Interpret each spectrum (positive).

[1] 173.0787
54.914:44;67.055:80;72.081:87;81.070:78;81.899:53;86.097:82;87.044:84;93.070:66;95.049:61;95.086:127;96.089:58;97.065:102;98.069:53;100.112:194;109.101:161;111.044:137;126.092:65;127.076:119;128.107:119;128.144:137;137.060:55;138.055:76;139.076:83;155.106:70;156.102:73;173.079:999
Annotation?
Fragments with one fitting formula: 95.049 C6H7O+. RT 0.2 min.

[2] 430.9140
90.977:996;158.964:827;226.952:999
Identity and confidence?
Likely inorganic or metal-containing ion. (p = 0.80). RT 0.2 min.

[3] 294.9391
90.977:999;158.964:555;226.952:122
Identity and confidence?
Likely inorganic or metal-containing ion. (p = 0.80). RT 0.2 min.

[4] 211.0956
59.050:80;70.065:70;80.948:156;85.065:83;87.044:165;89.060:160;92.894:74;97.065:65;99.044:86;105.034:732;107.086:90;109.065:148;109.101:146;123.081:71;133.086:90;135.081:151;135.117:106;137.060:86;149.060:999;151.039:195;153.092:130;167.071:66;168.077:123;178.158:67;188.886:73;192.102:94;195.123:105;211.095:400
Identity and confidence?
Fragments with one fitting formula: 168.077 C7H10N3O2+, 153.092 C9H13O2+, 137.060 C8H9O2+, 135.117 C10H15+, 135.081 C9H11O+, 133.086 C6H13O3+, 123.081 C8H11O+, 109.101 C8H13+, 109.065 C7H9O+, 107.086 C8H11+, 99.044 C5H7O2+, 97.065 C6H9O+, 89.060 C4H9O2+, 87.044 C4H7O2+, 85.065 C5H9O+, 70.065 C4H8N+, 59.050 C3H7O+. Possible markers: 89.060 (polyethylene glycol unit). RT 2.4 min.

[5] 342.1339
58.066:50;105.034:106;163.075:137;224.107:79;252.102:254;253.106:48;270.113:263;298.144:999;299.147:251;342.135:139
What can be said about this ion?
Best ion formula, uncertain: C19H20NO5+. (p = 0.62). RT 2.6 min.
Fragment ions: 342.135 precursor; 298.144 C18H20NO3+ (CO2 lost); 270.113 C16H16NO3+ (C3H4O2 lost); 252.102 C16H14NO2+ (C3H6O3 lost); 224.107 C15H14NO+; 163.075 C10H11O2+; 105.034 C7H5O+; 58.066 C3H8N+

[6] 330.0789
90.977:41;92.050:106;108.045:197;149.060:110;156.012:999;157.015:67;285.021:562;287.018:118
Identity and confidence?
Losses from the precursor: C2H7N to 285.021. Fragments with one fitting formula: 108.045 C6H6NO+, 92.050 C6H6N+. RT 2.9 min.

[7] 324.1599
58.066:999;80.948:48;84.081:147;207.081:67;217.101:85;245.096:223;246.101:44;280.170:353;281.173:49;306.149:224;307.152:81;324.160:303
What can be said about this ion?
Ion C20H22NO3+, likely [M+H]+ of C20H21NO3; structure open. (p = 0.76). RT 3.0 min.
Fragment ions: 324.160 precursor; 306.149 C20H20NO2+ (H2O lost); 280.170 C19H22NO+ (CO2 lost); 245.096 C18H13O+ (C2H9NO2 lost); 217.101 C17H13+; 207.081 C15H11O+; 84.081 C5H10N+; 58.066 C3H8N+
Ranked candidates for C20H21NO3 [M+H]+: 0.40 CN(C)CCC=C1c2ccccc2COc2ccc(C(=O)O)cc21; 0.60 something else

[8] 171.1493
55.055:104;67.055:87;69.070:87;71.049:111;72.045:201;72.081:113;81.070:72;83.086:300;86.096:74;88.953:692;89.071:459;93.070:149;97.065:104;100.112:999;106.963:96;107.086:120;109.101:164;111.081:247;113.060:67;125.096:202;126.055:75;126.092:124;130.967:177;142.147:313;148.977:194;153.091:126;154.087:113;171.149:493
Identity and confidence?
Ion C9H19N2O+, likely [M+H]+ of C9H18N2O; structure open. (p = 0.79). RT 3.1 min.
Fragment ions: 171.149 precursor; 126.092 C7H12NO+ (C2H7N lost); 125.096 C8H13O+ (CH6N2 lost); 111.081 C7H11O+ (C2H8N2 lost); 109.101 C8H13+ (CH6N2O lost); 107.086 C8H11+ (CH8N2O lost); 100.112 C6H14N+ (C3H5NO lost); 97.065 C6H9O+ (C3H10N2 lost); 93.070 C7H9+ (C2H10N2O lost); 89.071 C3H9N2O+ (C6H10 lost); 86.096 C5H12N+ (C4H7NO lost); 83.086 C6H11+ (C3H8N2O lost); 81.070 C6H9+ (C3H10N2O lost); 72.081 C4H10N+ (C5H9NO lost); 72.045 C3H6NO+ (C6H13N lost); 71.049 C4H7O+; 69.070 C5H9+; 67.055 C5H7+; 55.055 C4H7+

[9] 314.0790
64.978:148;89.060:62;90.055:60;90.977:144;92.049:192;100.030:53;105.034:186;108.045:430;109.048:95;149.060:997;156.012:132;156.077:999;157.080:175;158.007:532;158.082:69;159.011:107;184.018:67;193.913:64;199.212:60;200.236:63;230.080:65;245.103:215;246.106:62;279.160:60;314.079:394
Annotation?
Fragments with one fitting formula: 156.077 C6H10N3O2+, 108.045 C6H6NO+, 92.049 C6H6N+, 90.055 C3H8NO2+, 89.060 C4H9O2+. RT 3.4 min.

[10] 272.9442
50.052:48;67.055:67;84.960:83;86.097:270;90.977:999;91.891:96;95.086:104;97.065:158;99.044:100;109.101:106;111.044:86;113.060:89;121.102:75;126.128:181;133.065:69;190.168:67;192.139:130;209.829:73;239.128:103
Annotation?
Fragments with one fitting formula: 67.055 C5H7+. RT 3.9 min.

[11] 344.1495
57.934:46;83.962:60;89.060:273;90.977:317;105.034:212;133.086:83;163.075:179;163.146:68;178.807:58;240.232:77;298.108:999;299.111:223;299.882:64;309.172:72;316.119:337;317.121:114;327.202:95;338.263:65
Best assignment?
Ion C19H22NO5+, likely [M+H]+ of C19H21NO5; structure open. (p = 0.89). RT 4.3 min.
Fragment ions: 316.119 C17H18NO5+ (C2H4 lost); 298.108 C17H16NO4+ (C2H6O lost); 163.075 C10H11O2+; 105.034 C7H5O+

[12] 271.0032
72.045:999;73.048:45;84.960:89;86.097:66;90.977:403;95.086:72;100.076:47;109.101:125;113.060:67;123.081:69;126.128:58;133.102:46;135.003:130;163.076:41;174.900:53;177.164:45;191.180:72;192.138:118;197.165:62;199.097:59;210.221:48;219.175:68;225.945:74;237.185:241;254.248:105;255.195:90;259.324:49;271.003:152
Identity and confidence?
Best ion formula, uncertain: C10H11N2OS3+. RT 4.6 min.

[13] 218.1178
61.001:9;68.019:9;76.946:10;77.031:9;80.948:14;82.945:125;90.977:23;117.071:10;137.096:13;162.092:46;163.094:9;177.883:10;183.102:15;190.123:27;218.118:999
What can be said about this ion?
Losses from the precursor: CO to 190.123. Fragments with one fitting formula: 137.096 C9H13O+. RT 5.0 min.

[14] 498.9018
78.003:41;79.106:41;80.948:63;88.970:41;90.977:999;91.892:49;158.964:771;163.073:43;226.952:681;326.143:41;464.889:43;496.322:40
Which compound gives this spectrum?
Likely salt cluster ion: C7H3O10F6Na6+. (p = 0.96). RT 5.9 min.

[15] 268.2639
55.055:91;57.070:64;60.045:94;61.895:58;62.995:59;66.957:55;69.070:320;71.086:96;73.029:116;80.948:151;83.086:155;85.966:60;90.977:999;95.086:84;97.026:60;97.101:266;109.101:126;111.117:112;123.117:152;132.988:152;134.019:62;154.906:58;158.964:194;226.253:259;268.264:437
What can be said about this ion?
Best ion formula, uncertain: C17H34NO+. RT 6.0 min.

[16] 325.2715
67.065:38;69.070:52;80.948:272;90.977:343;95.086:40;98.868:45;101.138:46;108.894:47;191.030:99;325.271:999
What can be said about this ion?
Fragments with one fitting formula: 95.086 C7H11+, 69.070 C5H9+. RT 6.7 min.

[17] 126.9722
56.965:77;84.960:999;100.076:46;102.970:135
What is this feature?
Likely inorganic or metal-containing ion. (p = 0.80). RT 8.4 min.

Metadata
Acquired on: Q Exactive
Study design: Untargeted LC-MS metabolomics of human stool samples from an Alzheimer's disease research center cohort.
Run details: run type: pooled QC
Dataset: U19 Stanford ADRC Samples
MassIVE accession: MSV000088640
